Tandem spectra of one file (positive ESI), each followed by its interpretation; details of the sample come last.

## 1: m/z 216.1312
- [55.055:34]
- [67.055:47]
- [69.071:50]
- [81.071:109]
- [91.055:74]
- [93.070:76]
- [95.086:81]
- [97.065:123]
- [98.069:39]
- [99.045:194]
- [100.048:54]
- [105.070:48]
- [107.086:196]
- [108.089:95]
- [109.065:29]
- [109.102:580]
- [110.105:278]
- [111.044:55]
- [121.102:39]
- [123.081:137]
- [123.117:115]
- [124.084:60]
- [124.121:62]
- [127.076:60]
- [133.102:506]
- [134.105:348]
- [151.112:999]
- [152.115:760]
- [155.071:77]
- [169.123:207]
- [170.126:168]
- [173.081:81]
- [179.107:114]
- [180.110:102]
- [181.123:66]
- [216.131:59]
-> Likely formula C11H18O4 ([M+H]+, ion C11H19O4+). What was isolated is the M+1 isotope of that ion. RT = 12.1 min

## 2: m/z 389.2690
- [81.071:187] "C6H9+"
- [85.066:95] "C5H9O+"
- [93.071:111] "C7H9+"
- [95.086:381] "C7H11+"
- [97.065:94] "C6H9O+"
- [101.060:123] "C5H9O2+"
- [105.070:90] "C8H9+"
- [107.086:155] "C8H11+"
- [109.065:111] "C7H9O+"
- [109.102:149] "C8H13+"
- [111.081:90] "C7H11O+"
- [119.086:102] "C9H11+"
- [121.102:193] "C9H13+"
- [123.081:125] "C8H11O+"
- [123.117:95] "C9H15+"
- [133.102:116] "C10H13+"
- [135.117:108] "C10H15+"
- [137.096:87] "C9H13O+"
- [145.102:97] "C11H13+"
- [147.117:116] "C11H15+"
- [157.101:142] "C12H13+"
- [159.117:130] "C12H15+"
- [185.133:79] "C14H17+"
- [197.133:79] "C15H17+ loss of C9H20O4"
- [211.149:313] "C16H19+ loss of C8H18O4"
- [223.149:82]
- [229.159:83] "C16H21O+ loss of C8H16O3"
- [252.188:146] "C19H24+•"
- [253.159:95]
- [253.196:166] "C19H25+ loss of C5H12O4"
- [270.199:226] "C19H26O+•"
- [271.206:111] "C19H27O+ loss of C5H10O3"
- [317.228:106] "C24H29+ loss of H8O4"
- [335.238:390] "C24H31O+ loss of 3 H2O"
- [353.248:999] "C24H33O2+ loss of 2 H2O"
- [371.259:419] "C24H35O3+ loss of H2O"
-> [M+H-2H2O]+ of C24H40O6; probably CC(CCC(=O)O)C1CCC2C3C(O)C(O)C4CC(O)CCC4(C)C3CC(O)C12C or a near isomer. Likely class: Steroids and steroid derivatives. RT = 12.2 min.
Structure candidates, most likely first: 3beta,7alpha,12alpha-Trihydroxychol-5-en-24-oic Acid, CC(CCC(=O)O)C1CCC2C3C(O)C=C4CC(O)CCC4(C)C3CC(O)C12C as [M+H-H2O]+, p=0.11; CC(CCC(=O)O)C1CCC2C3C(O)C(O)C4CC(O)CCC4(C)C3CC(O)C12C as [M+H-2H2O]+, p=0.05; CC(CCC(=O)O)C1CCC2C3C(=O)C(O)C4CC(O)CCC4(C)C3CCC12C as [M+H-H2O]+, p=0.04; other, p=0.80

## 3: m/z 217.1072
- [55.055:74] "C4H7+ loss of C6H10O5"
- [57.071:34]
- [67.055:42] "C5H7+ loss of C5H10O5"
- [69.071:260] "C5H9+ loss of C5H8O5"
- [81.071:61] "C6H9+ loss of C4H8O5"
- [83.050:112] "C5H7O+ loss of C5H10O4"
- [83.086:55] "C6H11+ loss of C4H6O5"
- [85.066:35]
- [89.060:201] "C4H9O2+ loss of C6H8O3"
- [95.086:65] "C7H11+ loss of C3H6O5"
- [97.065:71] "C6H9O+ loss of C4H8O4"
- [97.102:60] "C7H13+ loss of C3H4O5"
- [99.045:34]
- [101.060:141] "C5H9O2+ loss of C5H8O3"
- [107.086:63] "C8H11+ loss of C2H6O5"
- [109.102:56] "C8H13+ loss of C2H4O5"
- [111.045:707] "C6H7O2+ loss of C4H10O3"
- [111.117:225] "C8H15+ loss of C2H2O5"
- [119.086:70] "C9H11+ loss of CH6O5"
- [120.081:92]
- [121.102:39]
- [123.081:37]
- [125.096:70] "C8H13O+ loss of C2H4O4"
- [127.076:35]
- [129.055:125] "C6H9O3+ loss of C4H8O2"
- [129.070:44]
- [133.102:40]
- [135.117:38]
- [152.115:72]
- [153.128:78]
- [155.071:904] "C8H11O3+ loss of C2H6O2"
- [157.102:41]
- [171.117:35]
- [173.081:999] "C8H13O4+ loss of C2H4O"
- [199.097:108] "C10H15O4+ loss of H2O"
- [217.107:570] "precursor"
-> Likely formula C10H16O5 ([M+H]+, ion C10H17O5+). RT = 12.2 min.
Structure candidates, most likely first: Lactone G (AA-DEG), O=C1CCCCC(=O)OCCOCCO1 as [M+H]+, p=0.30; bis(2-hydroxyethyl) hexanedioate, O=C(CCCCC(=O)OCCO)OCCO as [M+H-H2O]+, p=0.10; 6-[2-(2-hydroxyethoxy)ethoxy]-6-oxohexanoic acid, O=C(O)CCCCC(=O)OCCOCCO as [M+H-H2O]+, p=0.09; other, p=0.51

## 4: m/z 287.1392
- [69.071:65] "C5H9+"
- [70.066:219] "C4H8N+"
- [81.071:123] "C6H9+"
- [86.097:78] "C5H12N+"
- [93.070:58] "C7H9+ loss of C9H10N2O3"
- [95.086:140] "C7H11+ loss of C9H8N2O3"
- [97.065:56] "C6H9O+ loss of C10H10N2O2"
- [105.034:49] "C7H5O+ loss of C9H14N2O2"
- [107.086:60] "C8H11+ loss of C8H8N2O3"
- [109.102:83] "C8H13+ loss of C8H6N2O3"
- [111.117:68] "C8H15+ loss of C8H4N2O3"
- [116.071:999] "C5H10NO2+ loss of C11H9NO"
- [121.102:79] "C9H13+ loss of C7H6N2O3"
- [123.081:50] "C8H11O+ loss of C8H8N2O2"
- [123.117:66] "C9H15+ loss of C7H4N2O3"
- [128.107:51] "C7H14NO+ loss of C9H5NO2"
- [130.065:775] "C9H8N+ loss of C7H11NO3"
- [133.101:54] "C10H13+ loss of C6H6N2O3"
- [135.117:63] "C10H15+ loss of C6H4N2O3"
- [137.133:42]
- [149.133:81]
- [159.117:48] "C12H15+ loss of C4H4N2O3"
- [172.076:171] "C11H10NO+ loss of C5H9NO2"
- [177.128:41] "C12H17O+ loss of C4H2N2O2"
- [195.138:51]
- [205.159:88]
- [206.163:48]
- [215.180:42]
- [233.154:58]
- [233.190:38]
- [241.086:152] "C15H13O3+ loss of CH6N2"
- [241.196:57]
- [251.164:43]
- [251.202:58]
- [269.081:69]
- [287.140:77] "precursor"
-> [M+H]+ of C16H18N2O3; best candidate, uncertain: 1-[3-(1H-indol-3-yl)propanoyl]pyrrolidine-2-carboxylic acid, O=C(O)C1CCCN1C(=O)CCc1c[nH]c2ccccc12. RT = 12.2 min.
Structure candidates for C16H18N2O3 [M+H]+, most likely first: 1-[3-(1H-indol-3-yl)propanoyl]pyrrolidine-2-carboxylic acid, O=C(O)C1CCCN1C(=O)CCc1c[nH]c2ccccc12, p=0.59; other, p=0.41

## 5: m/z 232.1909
- [57.071:73] "C4H9+ loss of C8H17NO3"
- [70.066:80] "C4H8N+ loss of C8H18O3"
- [88.076:634] "C4H10NO+ loss of C8H16O2"
- [97.065:28]
- [99.045:50] "C5H7O2+ loss of C7H19NO"
- [106.087:999] "C4H12NO2+ loss of C8H14O"
- [109.102:25]
- [123.081:26]
- [127.112:33]
- [171.138:300] "C10H19O2+ loss of C2H7NO"
- [214.181:38]
- [232.191:47] "precursor"
-> Likely N,N-bis(2-hydroxyethyl)octanamide, CCCCCCCC(=O)N(CCO)CCO (C12H25NO3, [M+H]+). Likely class: Fatty Acyls. RT = 12.2 min.
Structure candidates for C12H25NO3 [M+H]+, most likely first: N,N-bis(2-hydroxyethyl)octanamide, CCCCCCCC(=O)N(CCO)CCO, p=0.78; other, p=0.22

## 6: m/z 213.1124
- [67.055:43] "C5H7+ loss of C6H10O4"
- [69.071:60] "C5H9+ loss of C6H8O4"
- [81.071:127] "C6H9+ loss of C5H8O4"
- [83.086:90] "C6H11+ loss of C5H6O4"
- [85.029:65] "C4H5O2+ loss of C7H12O2"
- [85.065:60] "C5H9O+ loss of C6H8O3"
- [93.071:108] "C7H9+ loss of C4H8O4"
- [95.050:41] "C6H7O+ loss of C5H10O3"
- [95.086:237] "C7H11+ loss of C4H6O4"
- [97.065:52] "C6H9O+ loss of C5H8O3"
- [97.102:63] "C7H13+ loss of C4H4O4"
- [99.081:193] "C6H11O+ loss of C5H6O3"
- [107.086:236] "C8H11+ loss of C3H6O4"
- [109.065:52] "C7H9O+ loss of C4H8O3"
- [109.102:102] "C8H13+ loss of C3H4O4"
- [111.081:284] "C7H11O+ loss of C4H6O3"
- [113.097:38]
- [121.102:356] "C9H13+ loss of C2H4O4"
- [123.081:41] "C8H11O+ loss of C3H6O3"
- [123.117:40] "C9H15+ loss of C2H2O4"
- [125.097:93] "C8H13O+ loss of C3H4O3"
- [135.081:46] "C9H11O+ loss of C2H6O3"
- [135.117:188] "C10H15+ loss of CH2O4"
- [137.097:34]
- [137.133:63]
- [149.097:89] "C10H13O+ loss of CH2O2 + H2O"
- [149.133:93]
- [153.091:82] "C9H13O2+ loss of C2H4O2"
- [155.071:88] "C8H11O3+ loss of C3H6O"
- [167.107:46] "C10H15O2+ loss of CH2O2"
- [177.092:51] "C11H13O2+ loss of 2 H2O"
- [177.130:57]
- [177.164:999]
- [195.102:69] "C11H15O3+ loss of H2O"
- [195.139:76]
- [195.175:130]
-> Composition C11H17O4+; not identified further. RT = 12.2 min

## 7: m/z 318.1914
- [59.050:81] "C3H7O+"
- [67.055:40] "C5H7+"
- [69.071:97] "C5H9+"
- [73.066:46] "C4H9O+"
- [81.071:72] "C6H9+"
- [93.070:57] "C7H9+"
- [95.086:204] "C7H11+"
- [97.065:883] "C6H9O+"
- [99.045:999] "C5H7O2+"
- [99.081:52] "C6H11O+"
- [101.060:460] "C5H9O2+"
- [105.070:53] "C8H9+"
- [107.086:93] "C8H11+"
- [109.065:75] "C7H9O+"
- [109.102:117] "C8H13+"
- [111.045:50] "C6H7O2+"
- [111.081:129] "C7H11O+"
- [113.060:223] "C6H9O2+"
- [113.097:81] "C7H13O+"
- [115.076:483] "C6H11O2+"
- [119.086:49] "C9H11+ loss of C6H17NO6"
- [121.102:68] "C9H13+ loss of C6H15NO6"
- [123.081:161] "C8H11O+ loss of C7H17NO5"
- [123.117:38]
- [125.060:81] "C7H9O2+ loss of C8H19NO4"
- [137.096:119] "C9H13O+ loss of C6H15NO5"
- [143.071:38]
- [147.118:46] "C11H15+ loss of C4H13NO6"
- [155.107:48] "C9H15O2+ loss of C6H13NO4"
- [157.086:191] "C8H13O3+ loss of C7H15NO3"
- [165.091:61] "C10H13O2+ loss of C5H15NO4"
- [183.102:39]
- [206.082:82]
- [207.102:46] "C12H15O3+ loss of C3H13NO3"
- [220.097:70] "C12H14NO3+ loss of C3H14O3"
- [223.134:50] "C13H19O3+ loss of C2H9NO3"
-> Likely formula C15H24O6 ([M+NH4]+, ion C15H28NO6+). RT = 12.2 min.
Structure candidates for C15H24O6 [M+NH4]+, most likely first: CC=COC1C(C2COC(C)(C)O2)OC2OC(C)(C)OC21, p=0.11; other, p=0.89

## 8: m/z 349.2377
- [81.071:391] "C6H9+"
- [85.065:408] "C5H9O+"
- [93.071:358] "C7H9+"
- [95.086:498] "C7H11+"
- [99.081:221] "C6H11O+"
- [105.070:264] "C8H9+"
- [107.086:364] "C8H11+"
- [109.102:251] "C8H13+"
- [113.097:320] "C7H13O+"
- [119.086:304] "C9H11+"
- [121.102:440] "C9H13+"
- [131.086:240] "C10H11+"
- [133.102:299] "C10H13+"
- [135.117:370] "C10H15+"
- [139.112:226] "C9H15O+"
- [145.101:391] "C11H13+"
- [147.117:365] "C11H15+"
- [157.102:221] "C12H13+ loss of C9H20O4"
- [159.117:518] "C12H15+ loss of C9H18O4"
- [161.133:738] "C12H17+ loss of C9H16O4"
- [171.117:472] "C13H15+ loss of C8H18O4"
- [185.133:242] "C14H17+ loss of C7H16O4"
- [203.144:207] "C14H19O+ loss of C7H14O3"
- [211.149:280]
- [239.143:233]
- [253.196:375] "C19H25+ loss of C2H8O4"
- [255.175:509] "C18H23O+ loss of C3H10O3"
- [257.190:383] "C18H25O+ loss of C3H8O3"
- [267.139:242]
- [269.191:999] "C19H25O+ loss of C2H8O3"
- [271.206:929] "C19H27O+ loss of C2H6O3"
- [277.220:292]
- [285.149:686]
- [285.186:288] "C19H25O2+ loss of C2H8O2"
- [295.203:798]
- [313.216:958] "C21H29O2+ loss of 2 H2O"
-> Likely formula C21H32O4 ([M+H]+, ion C21H33O4+). RT = 12.3 min.
Structure candidates for C21H32O4 [M+H]+, most likely first: Alfadolone, CC12CC(=O)C3C(CCC4CC(O)CCC43C)C1CCC2C(=O)CO, p=0.27; CC(=O)C1(O)CCC2C3CCC4CC(O)CCC4(C)C3C(=O)CC21C, p=0.15; CC(=O)OC1(O)CCC2(C)C(CCC3C4CCC(=O)C4(C)CCC32)C1, p=0.04; other, p=0.54

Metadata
Sample origin: Mus musculus
Instrument: Q-Exactive
Study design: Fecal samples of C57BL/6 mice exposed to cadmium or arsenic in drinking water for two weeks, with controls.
Run details: method: nanoLC Q-Exactive positive DDA; time: 2 weeks exposure; strain: C57BL/6; medium: drinking water; material: feces
Dataset: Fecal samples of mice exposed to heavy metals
